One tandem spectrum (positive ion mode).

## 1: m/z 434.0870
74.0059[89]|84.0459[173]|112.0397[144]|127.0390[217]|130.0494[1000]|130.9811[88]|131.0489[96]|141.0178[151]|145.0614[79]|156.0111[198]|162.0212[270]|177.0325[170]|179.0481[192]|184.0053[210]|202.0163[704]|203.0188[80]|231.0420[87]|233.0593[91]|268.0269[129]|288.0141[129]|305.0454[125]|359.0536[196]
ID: Mass differences fit C2H5NO2 to 359.0536, C5H7NO3 to 305.0454. Low-mass fragments fit 130.0494 C5H8NO3+, 112.0397 C5H6NO2+. Ranked ion formulas (unconfirmed): C15H20N3O10S+ (score 0.25, explains 92%). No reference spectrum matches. Retention 33 s.

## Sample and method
Source given for the study: food metagenome
Acquired on: maXis
Preparation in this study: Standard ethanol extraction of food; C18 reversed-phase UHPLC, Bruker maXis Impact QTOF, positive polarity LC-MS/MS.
Material: Tomatoes_raw
Method: C18 UHPLC, positive mode, maXis Impact
Extract: ethanol
Title: GFOP - Food - plate26 fruit/veg mixed
Keywords: GFOP, food, fruit, mixed foods
Repository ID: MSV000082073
